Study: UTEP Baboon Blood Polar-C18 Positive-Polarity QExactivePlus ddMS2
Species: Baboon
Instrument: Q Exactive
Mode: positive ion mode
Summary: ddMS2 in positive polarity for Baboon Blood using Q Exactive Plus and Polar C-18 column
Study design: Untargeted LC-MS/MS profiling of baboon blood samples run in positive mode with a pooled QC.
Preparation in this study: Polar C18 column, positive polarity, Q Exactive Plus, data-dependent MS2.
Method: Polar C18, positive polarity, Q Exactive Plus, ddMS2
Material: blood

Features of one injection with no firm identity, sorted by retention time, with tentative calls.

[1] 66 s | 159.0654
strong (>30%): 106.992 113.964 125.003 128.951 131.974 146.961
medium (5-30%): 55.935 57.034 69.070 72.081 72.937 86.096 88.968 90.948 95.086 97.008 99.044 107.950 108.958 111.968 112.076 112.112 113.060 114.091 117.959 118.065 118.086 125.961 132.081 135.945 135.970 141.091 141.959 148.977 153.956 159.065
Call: Ion formula probably C7H11O4+. This spectrum alone may not be enough to confirm it. Much of the strong signal is not assigned to this ion.

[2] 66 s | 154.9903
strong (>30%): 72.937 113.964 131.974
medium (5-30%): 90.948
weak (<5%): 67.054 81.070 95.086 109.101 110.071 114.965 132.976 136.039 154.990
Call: Likely inorganic or metal-containing ion. (p = 0.80)

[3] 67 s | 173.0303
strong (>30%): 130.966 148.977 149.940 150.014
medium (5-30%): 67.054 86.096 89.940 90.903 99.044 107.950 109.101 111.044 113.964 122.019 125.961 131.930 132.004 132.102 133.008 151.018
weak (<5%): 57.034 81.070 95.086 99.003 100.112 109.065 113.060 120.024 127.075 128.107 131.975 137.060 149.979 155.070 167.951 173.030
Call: Likely inorganic or metal-containing ion. This scan alone may not settle the call. (p = 0.78)

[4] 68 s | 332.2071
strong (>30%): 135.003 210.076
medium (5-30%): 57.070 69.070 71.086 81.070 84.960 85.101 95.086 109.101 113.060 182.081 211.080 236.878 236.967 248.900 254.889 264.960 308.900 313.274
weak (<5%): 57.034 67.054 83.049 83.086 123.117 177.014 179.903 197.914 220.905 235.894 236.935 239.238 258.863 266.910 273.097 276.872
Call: By mass alone: 113.060 C6H9O2+, 109.101 C8H13+, 95.086 C7H11+, 85.101 C6H13+, 81.070 C6H9+, 71.086 C5H11+, 69.070 C5H9+, 57.070 C4H9+. No formula scored well. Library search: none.

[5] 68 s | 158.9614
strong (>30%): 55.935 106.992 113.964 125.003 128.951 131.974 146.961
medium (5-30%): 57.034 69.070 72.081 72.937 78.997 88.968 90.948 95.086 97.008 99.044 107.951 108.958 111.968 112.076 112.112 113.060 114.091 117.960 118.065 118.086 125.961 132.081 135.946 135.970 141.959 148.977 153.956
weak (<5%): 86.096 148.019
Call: Likely inorganic or metal-containing ion. (p = 0.80)

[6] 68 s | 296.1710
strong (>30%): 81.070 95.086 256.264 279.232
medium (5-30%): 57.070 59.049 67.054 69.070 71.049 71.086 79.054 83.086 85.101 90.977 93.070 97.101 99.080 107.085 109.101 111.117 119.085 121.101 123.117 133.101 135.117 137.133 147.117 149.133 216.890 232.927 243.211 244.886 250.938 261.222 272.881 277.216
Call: By mass alone: 99.080 C6H11O+, 97.101 C7H13+, 95.086 C7H11+, 93.070 C7H9+, 85.101 C6H13+, 83.086 C6H11+, 81.070 C6H9+, 79.054 C6H7+, 71.086 C5H11+, 71.049 C4H7O+, 69.070 C5H9+, 67.054 C5H7+, 59.049 C3H7O+, 57.070 C4H9+. No formula scored well. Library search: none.

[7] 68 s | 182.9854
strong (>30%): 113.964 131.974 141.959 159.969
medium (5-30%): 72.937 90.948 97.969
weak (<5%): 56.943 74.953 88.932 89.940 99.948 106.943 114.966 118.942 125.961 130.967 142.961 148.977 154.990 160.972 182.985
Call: Likely inorganic or metal-containing ion. (p = 0.80)

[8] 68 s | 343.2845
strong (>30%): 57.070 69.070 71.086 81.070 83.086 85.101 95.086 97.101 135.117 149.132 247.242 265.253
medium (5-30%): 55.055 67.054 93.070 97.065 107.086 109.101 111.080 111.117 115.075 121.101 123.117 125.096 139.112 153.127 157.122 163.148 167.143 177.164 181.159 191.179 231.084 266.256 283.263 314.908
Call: [M+H]+ of C20H38O4; a weak lead is 9-acetyloxyoctadecanoic acid, CCCCCCCCCC(CCCCCCCC(=O)O)OC(C)=O or something close to it. Class: Fatty Acyls. (p = 0.52).
Structure candidates for C20H38O4 [M+H]+, most likely first: 9-acetyloxyoctadecanoic acid, CCCCCCCCCC(CCCCCCCC(=O)O)OC(C)=O 5%; 12-acetyloxyoctadecanoic acid, CCCCCCC(CCCCCCCCCCC(=O)O)OC(C)=O 5%; 8-acetyloxyoctadecanoic acid, CCCCCCCCCCC(CCCCCCC(=O)O)OC(C)=O 5%; 10-acetyloxyoctadecanoic acid, CCCCCCCCC(CCCCCCCCC(=O)O)OC(C)=O 3%; something else 82%
Fragment ions: 55.055: C4H7+; 57.070: C4H9+; 67.054: C5H7+; 69.070: C5H9+; 71.086: C5H11+; 81.070: C6H9+; 83.086: C6H11+; 85.101: C6H13+; 93.070: C7H9+; 95.086: C7H11+; 97.065: C6H9O+; 97.101: C7H13+; 107.086: C8H11+; 109.101: C8H13+; 111.080: C7H11O+; 111.117: C8H15+; 115.075: C6H11O2+; 121.101: C9H13+; 123.117: C9H15+; 125.096: C8H13O+; 135.117: C10H15+; 139.112: C9H15O+; 149.132: C11H17+; 153.127: C10H17O+; 157.122: C9H17O2+; 163.148: C12H19+; 167.143: C11H19O+; 177.164: C13H21+; 181.159: C12H21O+; 247.242: C18H31+ loss of C2H8O4; 265.253: C18H33O+ loss of C2H6O3; 283.263: C18H35O2+ loss of C2H4O2

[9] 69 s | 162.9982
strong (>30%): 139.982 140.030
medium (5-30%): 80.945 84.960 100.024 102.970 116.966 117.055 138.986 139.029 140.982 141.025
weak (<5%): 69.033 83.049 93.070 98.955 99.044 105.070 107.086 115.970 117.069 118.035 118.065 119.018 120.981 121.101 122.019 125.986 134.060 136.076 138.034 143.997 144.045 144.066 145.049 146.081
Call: Likely inorganic or metal-containing ion. (p = 0.80)

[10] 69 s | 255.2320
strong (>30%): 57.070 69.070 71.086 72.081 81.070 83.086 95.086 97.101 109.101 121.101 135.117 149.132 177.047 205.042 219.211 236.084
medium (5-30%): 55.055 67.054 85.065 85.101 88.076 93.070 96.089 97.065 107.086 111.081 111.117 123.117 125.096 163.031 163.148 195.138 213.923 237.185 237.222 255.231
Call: The ion is C16H31O2+. Class: Fatty Acyls. (p = 1.00).
Fragment ions: 55.055: C4H7+; 57.070: C4H9+; 67.054: C5H7+; 69.070: C5H9+; 71.086: C5H11+; 81.070: C6H9+; 83.086: C6H11+; 85.065: C5H9O+; 85.101: C6H13+; 93.070: C7H9+; 95.086: C7H11+; 97.065: C6H9O+; 97.101: C7H13+; 107.086: C8H11+; 109.101: C8H13+; 111.081: C7H11O+; 111.117: C8H15+; 121.101: C9H13+; 123.117: C9H15+; 125.096: C8H13O+; 135.117: C10H15+; 219.211: C16H27+ loss of 2 H2O; 237.222: C16H29O+ loss of H2O; 255.231: precursor

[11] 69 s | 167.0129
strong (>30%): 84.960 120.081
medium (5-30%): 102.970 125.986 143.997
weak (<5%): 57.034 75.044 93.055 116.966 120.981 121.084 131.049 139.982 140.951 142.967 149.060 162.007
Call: Reads as calcium adduct ion (CaC5H7N2O2+). (p = 0.86)

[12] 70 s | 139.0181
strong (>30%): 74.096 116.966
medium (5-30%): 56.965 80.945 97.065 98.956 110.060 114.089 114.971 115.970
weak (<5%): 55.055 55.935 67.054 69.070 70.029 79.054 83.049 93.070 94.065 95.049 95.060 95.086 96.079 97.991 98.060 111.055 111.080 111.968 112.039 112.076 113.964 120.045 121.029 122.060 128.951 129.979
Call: No formula scored well. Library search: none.

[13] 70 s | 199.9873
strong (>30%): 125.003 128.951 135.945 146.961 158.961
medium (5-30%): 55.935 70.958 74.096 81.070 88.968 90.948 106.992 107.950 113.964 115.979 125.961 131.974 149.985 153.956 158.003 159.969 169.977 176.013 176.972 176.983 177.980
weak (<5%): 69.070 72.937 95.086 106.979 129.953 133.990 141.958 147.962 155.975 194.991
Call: Likely inorganic or metal-containing ion. (p = 0.80)

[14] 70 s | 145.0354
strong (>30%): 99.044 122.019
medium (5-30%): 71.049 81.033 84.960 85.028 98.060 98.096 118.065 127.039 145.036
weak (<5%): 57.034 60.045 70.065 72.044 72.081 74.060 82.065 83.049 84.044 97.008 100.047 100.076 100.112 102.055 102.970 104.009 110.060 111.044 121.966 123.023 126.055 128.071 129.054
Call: By mass alone: 99.044 C5H7O2+, 85.028 C4H5O2+, 81.033 C5H5O+, 71.049 C4H7O+. No formula scored well. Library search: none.

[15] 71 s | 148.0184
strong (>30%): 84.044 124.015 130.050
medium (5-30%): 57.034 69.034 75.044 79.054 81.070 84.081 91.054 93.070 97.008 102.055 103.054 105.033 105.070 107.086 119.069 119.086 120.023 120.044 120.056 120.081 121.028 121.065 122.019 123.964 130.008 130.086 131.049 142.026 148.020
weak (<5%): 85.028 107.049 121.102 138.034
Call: By mass alone: 75.044 C3H7O2+, 69.034 C4H5O+, 57.034 C3H5O+. No formula scored well. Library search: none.
